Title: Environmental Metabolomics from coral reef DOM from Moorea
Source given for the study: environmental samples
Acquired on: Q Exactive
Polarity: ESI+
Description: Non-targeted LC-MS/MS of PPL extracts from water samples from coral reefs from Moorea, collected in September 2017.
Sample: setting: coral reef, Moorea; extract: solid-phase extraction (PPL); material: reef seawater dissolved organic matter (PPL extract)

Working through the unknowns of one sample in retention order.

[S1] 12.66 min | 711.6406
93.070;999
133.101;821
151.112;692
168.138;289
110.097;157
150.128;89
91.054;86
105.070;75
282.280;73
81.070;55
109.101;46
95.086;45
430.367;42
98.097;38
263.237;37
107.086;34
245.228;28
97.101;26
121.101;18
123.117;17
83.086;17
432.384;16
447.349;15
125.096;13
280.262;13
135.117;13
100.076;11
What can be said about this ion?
Candidate ion formulas, none certain: C46H83N2O3+ 0.63. Top candidate: [M+H]+ of C46H82N2O3. Assuming C46H83N2O3+: peaks explained: 430.367 C28H48NO2+, 282.280 C18H36NO+, 168.138 C10H18NO+, 151.112 C10H15O+, 150.128 C10H16N+, 133.101 C10H13+, 110.097 C7H12N+, 109.101 C8H13+, 105.070 C8H9+, 95.086 C7H11+, 93.070 C7H9+, 91.054 C7H7+, 81.070 C6H9+.

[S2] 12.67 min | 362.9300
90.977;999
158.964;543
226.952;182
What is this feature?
Reads as salt cluster ion (C2H9O10SNa6+). (p = 0.97)

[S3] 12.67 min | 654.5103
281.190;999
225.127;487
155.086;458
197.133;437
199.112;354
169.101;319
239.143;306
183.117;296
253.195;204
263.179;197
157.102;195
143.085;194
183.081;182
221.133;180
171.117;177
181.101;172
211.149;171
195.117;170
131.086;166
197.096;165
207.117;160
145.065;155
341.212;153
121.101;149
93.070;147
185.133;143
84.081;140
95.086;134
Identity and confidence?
Candidate ion formulas, none certain: C41H68NO5+ 0.84. Assuming C41H68NO5+: peaks explained: 341.212 C22H29O3+, 281.190 C20H25O+, 263.179 C20H23+, 253.195 C19H25+, 239.143 C17H19O+, 225.127 C16H17O+, 221.133 C17H17+, 211.149 C16H19+, 207.117 C16H15+, 199.112 C14H15O+, 197.133 C15H17+, 197.096 C14H13O+, 195.117 C15H15+, 185.133 C14H17+, 183.117 C14H15+, 183.081 C13H11O+, 181.101 C14H13+, 171.117 C13H15+, 169.101 C13H13+, 157.102 C12H13+, 155.086 C12H11+, 145.065 C10H9O+, 143.085 C11H11+, 121.101 C9H13+, 95.086 C7H11+, 93.070 C7H9+.

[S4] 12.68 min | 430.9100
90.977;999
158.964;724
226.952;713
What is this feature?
Reads as inorganic or metal-containing ion. (p = 0.80)

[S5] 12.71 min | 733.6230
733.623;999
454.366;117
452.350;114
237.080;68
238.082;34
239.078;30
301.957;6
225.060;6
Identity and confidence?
Candidate ion formulas, none certain: C41H86N2O6P+ 0.23.

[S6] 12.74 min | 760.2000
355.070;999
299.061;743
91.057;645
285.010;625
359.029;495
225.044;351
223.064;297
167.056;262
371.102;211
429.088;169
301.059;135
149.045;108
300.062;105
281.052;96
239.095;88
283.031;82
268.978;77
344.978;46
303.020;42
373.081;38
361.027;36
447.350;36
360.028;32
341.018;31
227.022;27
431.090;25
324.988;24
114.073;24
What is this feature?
Reads as siloxane background ion. (p = 0.95)

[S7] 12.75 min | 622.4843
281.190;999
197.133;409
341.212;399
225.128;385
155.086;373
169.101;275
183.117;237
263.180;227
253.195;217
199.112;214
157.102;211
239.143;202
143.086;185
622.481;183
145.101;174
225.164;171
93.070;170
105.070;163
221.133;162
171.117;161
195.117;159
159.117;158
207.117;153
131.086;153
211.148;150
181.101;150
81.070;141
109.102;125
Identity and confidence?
Candidate ion formulas, none certain: C40H64NO4+ 0.66. Assuming C40H64NO4+: assigned ions: 341.212 C22H29O3+, 281.190 C20H25O+, 263.180 C20H23+, 253.195 C19H25+, 239.143 C17H19O+, 225.164 C17H21+, 225.128 C16H17O+, 221.133 C17H17+, 211.148 C16H19+, 207.117 C16H15+, 199.112 C14H15O+, 197.133 C15H17+, 195.117 C15H15+, 183.117 C14H15+, 181.101 C14H13+, 171.117 C13H15+, 169.101 C13H13+, 159.117 C12H15+, 157.102 C12H13+, 155.086 C12H11+, 143.086 C11H11+, 109.102 C8H13+, 105.070 C8H9+, 93.070 C7H9+, 81.070 C6H9+.

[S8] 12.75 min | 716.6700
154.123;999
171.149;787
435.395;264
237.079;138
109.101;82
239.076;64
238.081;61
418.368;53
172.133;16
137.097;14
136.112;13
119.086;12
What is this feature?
By mass alone: 171.149 C9H19N2O+, 154.123 C9H16NO+, 109.101 C8H13+.

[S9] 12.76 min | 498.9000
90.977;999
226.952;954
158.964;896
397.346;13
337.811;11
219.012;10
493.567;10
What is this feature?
Reads as salt cluster ion (C7H3O10F6Na6+). (p = 0.96)

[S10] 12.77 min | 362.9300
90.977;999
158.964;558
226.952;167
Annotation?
Reads as salt cluster ion (C2H9O10SNa6+). (p = 0.97)

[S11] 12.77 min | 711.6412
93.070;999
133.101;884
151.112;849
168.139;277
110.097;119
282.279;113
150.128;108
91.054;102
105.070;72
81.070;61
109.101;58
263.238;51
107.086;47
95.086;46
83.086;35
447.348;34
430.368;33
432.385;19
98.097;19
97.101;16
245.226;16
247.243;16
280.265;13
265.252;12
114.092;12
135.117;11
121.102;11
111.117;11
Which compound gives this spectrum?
By mass alone: 168.139 C10H18NO+, 151.112 C10H15O+, 150.128 C10H16N+, 133.101 C10H13+, 110.097 C7H12N+, 109.101 C8H13+, 105.070 C8H9+, 93.070 C7H9+, 91.054 C7H7+, 81.070 C6H9+. Candidate ion formulas, none certain: C46H83N2O3+ 0.39.

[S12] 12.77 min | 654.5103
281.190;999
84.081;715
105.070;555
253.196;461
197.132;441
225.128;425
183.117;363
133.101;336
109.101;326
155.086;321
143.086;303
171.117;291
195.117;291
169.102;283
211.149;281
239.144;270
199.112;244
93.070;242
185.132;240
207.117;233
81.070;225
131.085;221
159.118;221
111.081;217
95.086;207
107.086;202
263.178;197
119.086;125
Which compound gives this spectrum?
Candidate ion formulas, none certain: C41H68NO5+ 0.84. Assuming C41H68NO5+: peaks explained: 281.190 C20H25O+, 253.196 C19H25+, 239.144 C17H19O+, 225.128 C16H17O+, 211.149 C16H19+, 207.117 C16H15+, 199.112 C14H15O+, 197.132 C15H17+, 195.117 C15H15+, 185.132 C14H17+, 183.117 C14H15+, 171.117 C13H15+, 169.102 C13H13+, 159.118 C12H15+, 155.086 C12H11+, 143.086 C11H11+, 133.101 C10H13+, 119.086 C9H11+, 111.081 C7H11O+, 109.101 C8H13+, 107.086 C8H11+, 105.070 C8H9+, 95.086 C7H11+, 93.070 C7H9+, 81.070 C6H9+.

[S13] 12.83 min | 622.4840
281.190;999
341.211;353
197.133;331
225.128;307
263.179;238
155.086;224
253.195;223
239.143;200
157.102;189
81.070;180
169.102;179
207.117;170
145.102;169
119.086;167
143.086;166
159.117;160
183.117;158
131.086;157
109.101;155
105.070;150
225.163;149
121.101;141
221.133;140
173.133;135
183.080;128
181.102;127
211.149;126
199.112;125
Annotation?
Candidate ion formulas, none certain: C40H64NO4+ 0.84. Assuming C40H64NO4+: fragment formulas: 341.211 C22H29O3+, 281.190 C20H25O+, 263.179 C20H23+, 253.195 C19H25+, 239.143 C17H19O+, 225.163 C17H21+, 225.128 C16H17O+, 221.133 C17H17+, 211.149 C16H19+, 207.117 C16H15+, 199.112 C14H15O+, 197.133 C15H17+, 183.117 C14H15+, 183.080 C13H11O+, 181.102 C14H13+, 173.133 C13H17+, 169.102 C13H13+, 159.117 C12H15+, 157.102 C12H13+, 155.086 C12H11+, 143.086 C11H11+, 121.101 C9H13+, 119.086 C9H11+, 109.101 C8H13+, 105.070 C8H9+, 81.070 C6H9+.

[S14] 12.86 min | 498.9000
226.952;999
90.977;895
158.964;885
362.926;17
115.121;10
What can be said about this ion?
Reads as salt cluster ion (C7H3O10F6Na6+). (p = 0.96)

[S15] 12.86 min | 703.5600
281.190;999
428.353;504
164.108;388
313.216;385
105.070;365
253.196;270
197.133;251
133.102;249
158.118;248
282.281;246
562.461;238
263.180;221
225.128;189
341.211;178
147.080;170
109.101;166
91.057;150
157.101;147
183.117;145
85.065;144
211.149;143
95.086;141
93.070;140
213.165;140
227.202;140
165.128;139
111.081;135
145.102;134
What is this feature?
By mass alone: 165.128 C11H17O+, 164.108 C10H14NO+, 158.118 C8H16NO2+, 157.101 C12H13+, 133.102 C10H13+, 111.081 C7H11O+, 109.101 C8H13+, 105.070 C8H9+, 95.086 C7H11+, 93.070 C7H9+, 85.065 C5H9O+.

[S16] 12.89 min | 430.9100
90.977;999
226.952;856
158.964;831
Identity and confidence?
Reads as inorganic or metal-containing ion. (p = 0.80)

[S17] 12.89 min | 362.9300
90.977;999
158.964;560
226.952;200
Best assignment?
Reads as salt cluster ion (C2H9O10SNa6+). (p = 0.97)

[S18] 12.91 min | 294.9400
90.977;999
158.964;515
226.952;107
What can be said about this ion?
Reads as inorganic or metal-containing ion. (p = 0.80)

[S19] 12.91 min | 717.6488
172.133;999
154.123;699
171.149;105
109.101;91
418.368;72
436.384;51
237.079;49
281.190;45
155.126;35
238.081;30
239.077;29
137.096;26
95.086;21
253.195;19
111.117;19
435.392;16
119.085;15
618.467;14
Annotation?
By mass alone: 172.133 C9H18NO2+, 171.149 C9H19N2O+, 154.123 C9H16NO+, 109.101 C8H13+. Candidate ion formulas, none certain: C45H85N2O4+ 0.16.
